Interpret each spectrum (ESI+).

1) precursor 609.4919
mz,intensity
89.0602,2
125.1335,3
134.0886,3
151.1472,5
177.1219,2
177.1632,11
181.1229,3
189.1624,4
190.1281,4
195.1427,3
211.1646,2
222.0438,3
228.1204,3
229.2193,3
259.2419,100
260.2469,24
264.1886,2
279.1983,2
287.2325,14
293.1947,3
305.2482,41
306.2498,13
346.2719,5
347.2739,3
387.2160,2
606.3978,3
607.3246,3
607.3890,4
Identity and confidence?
Best ion formula, uncertain: C40H65O4+. This scan alone may not settle the call. Eluted at 443 s.
Ranked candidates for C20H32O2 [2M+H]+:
  0.28 8(14)-Abietenic acid, CC(C)C1C=C2CCC3C(C)(C(=O)O)CCCC3(C)C2CC1
  0.09 Dihydroisopimaric acid, CCC1(C)CCC2C(=CCC3C(C)(C(=O)O)CCCC23C)C1
  0.06 CC(C)C1CCC2(C)C(CCC3C4(C)CCCC32OC4=O)C1
  0.57 something else

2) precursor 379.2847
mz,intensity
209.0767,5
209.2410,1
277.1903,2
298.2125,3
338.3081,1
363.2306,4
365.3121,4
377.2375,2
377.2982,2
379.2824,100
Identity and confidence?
Composition C21H40NaO4+; not identified further. Another ion of the same compound would help confirm this. Eluted at 444 s.

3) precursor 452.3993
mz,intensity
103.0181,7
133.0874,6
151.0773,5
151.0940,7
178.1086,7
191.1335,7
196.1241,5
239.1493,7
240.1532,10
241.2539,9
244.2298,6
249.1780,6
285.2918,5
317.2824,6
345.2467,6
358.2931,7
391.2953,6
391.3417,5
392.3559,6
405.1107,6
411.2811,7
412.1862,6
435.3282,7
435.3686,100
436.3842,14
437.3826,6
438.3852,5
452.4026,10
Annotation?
Best ion formula, uncertain: C24H54NO6+. This scan alone may not settle the call. Eluted at 445 s.
Ranked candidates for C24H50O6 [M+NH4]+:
  0.33 CCCCCCCCCCCCCCOCCOCCOCCOCCOCCO
  0.67 something else

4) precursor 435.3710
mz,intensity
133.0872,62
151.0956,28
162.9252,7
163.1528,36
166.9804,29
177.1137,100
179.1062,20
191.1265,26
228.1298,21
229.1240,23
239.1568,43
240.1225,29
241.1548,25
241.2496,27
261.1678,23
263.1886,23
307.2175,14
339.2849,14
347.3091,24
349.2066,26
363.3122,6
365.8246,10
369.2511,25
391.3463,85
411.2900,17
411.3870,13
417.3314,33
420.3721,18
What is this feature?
Composition C24H51O6+; not identified further. This scan alone may not settle the call. Eluted at 446 s.

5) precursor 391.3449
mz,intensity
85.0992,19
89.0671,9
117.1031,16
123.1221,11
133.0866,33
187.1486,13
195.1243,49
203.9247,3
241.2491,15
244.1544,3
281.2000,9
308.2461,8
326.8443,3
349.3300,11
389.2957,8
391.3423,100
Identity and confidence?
Fragments with one fitting formula: 117.1031 C5H13N2O+, 85.0992 C6H13+. Eluted at 447 s.

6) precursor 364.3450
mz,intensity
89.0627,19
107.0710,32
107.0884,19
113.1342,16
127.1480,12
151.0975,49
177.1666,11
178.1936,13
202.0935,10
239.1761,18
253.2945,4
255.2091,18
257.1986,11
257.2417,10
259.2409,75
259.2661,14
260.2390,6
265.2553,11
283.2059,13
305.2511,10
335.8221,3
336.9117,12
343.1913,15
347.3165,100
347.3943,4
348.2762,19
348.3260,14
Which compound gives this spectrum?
Best ion formula, uncertain: C20H46NO4+. Another ion of the same compound would help confirm this. Much of the strong signal is not assigned to this ion. Eluted at 447 s.

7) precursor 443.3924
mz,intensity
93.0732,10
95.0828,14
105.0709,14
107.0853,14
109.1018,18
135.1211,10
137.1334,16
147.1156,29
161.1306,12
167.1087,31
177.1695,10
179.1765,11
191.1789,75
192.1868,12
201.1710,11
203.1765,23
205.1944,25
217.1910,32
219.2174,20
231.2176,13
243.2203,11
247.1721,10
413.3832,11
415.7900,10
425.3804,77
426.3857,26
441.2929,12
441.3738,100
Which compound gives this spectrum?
Best ion formula, uncertain: C30H51O2+. Eluted at 452 s.

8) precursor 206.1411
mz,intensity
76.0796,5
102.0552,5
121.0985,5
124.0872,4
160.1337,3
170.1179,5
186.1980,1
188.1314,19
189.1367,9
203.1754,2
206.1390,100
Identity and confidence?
Best ion formula, uncertain: C9H20NO4+. This scan alone may not settle the call. Eluted at 455 s.

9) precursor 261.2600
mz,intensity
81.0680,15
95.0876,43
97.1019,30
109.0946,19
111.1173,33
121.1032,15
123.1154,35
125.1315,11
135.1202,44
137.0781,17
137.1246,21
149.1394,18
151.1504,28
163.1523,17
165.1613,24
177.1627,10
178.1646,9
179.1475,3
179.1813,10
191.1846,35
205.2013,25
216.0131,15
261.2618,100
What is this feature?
Fragments with one fitting formula: 111.1173 C8H15+, 97.1019 C7H13+. Eluted at 464 s.

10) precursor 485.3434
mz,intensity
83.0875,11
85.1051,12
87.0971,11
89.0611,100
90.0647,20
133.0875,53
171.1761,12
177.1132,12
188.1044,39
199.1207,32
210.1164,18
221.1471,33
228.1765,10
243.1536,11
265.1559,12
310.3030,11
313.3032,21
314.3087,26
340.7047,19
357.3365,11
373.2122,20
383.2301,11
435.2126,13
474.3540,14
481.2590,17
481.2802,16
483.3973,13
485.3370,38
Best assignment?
Fragments with one fitting formula: 171.1761 C11H23O+, 89.0611 C4H9O2+. Often a marker: 89.0611 (polyethylene glycol unit); isomers are possible. Eluted at 467 s.

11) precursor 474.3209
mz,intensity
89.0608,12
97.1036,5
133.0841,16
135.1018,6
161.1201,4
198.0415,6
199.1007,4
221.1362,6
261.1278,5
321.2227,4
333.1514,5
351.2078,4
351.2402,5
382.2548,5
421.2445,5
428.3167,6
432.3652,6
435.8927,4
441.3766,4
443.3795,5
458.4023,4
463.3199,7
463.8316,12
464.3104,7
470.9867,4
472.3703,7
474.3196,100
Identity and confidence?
Neutral losses: CH2O2 to 428.3167. Fragments with one fitting formula: 89.0608 C4H9O2+. Often a marker: 89.0608 (polyethylene glycol unit); isomers are possible. Eluted at 469 s.

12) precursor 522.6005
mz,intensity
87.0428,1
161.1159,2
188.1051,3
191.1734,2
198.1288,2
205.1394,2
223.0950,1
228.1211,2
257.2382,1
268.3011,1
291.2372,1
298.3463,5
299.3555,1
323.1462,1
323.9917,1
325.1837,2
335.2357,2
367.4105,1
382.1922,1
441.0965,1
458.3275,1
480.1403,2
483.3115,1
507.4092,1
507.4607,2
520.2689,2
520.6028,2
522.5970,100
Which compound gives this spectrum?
Best ion formula, uncertain: C36H76N+. This scan alone may not settle the call. Eluted at 471 s.

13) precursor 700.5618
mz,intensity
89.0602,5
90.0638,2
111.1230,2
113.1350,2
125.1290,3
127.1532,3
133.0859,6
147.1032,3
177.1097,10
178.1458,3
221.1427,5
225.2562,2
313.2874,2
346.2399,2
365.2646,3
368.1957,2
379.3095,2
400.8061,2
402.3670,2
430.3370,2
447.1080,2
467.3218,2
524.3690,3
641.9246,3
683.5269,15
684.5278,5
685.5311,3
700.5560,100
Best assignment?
Best ion formula, uncertain: C36H78NO11+. This scan alone may not settle the call. Eluted at 475 s.

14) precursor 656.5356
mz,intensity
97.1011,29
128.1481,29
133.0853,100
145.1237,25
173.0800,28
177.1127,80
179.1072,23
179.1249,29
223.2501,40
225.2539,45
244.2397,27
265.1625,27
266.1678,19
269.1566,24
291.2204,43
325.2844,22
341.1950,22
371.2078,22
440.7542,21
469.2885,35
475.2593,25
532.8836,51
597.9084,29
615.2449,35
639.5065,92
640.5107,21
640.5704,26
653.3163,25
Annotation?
Best ion formula, uncertain: C34H74NO10+. This scan alone may not settle the call. Eluted at 476 s.

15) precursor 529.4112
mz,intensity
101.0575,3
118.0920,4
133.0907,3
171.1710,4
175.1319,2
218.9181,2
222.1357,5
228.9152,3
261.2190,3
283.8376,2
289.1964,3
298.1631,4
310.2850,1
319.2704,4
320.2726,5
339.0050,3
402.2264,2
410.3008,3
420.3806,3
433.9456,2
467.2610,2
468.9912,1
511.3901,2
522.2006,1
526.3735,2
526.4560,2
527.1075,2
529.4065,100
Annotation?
Best ion formula, uncertain: C28H58NaO7+. Another ion of the same compound would help confirm this. Eluted at 482 s.

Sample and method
Organism or sample type: Homo sapiens
Acquired on: maXis
Preparation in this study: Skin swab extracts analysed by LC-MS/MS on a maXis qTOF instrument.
Run details: material: skin swab extract
Title: skin swabs
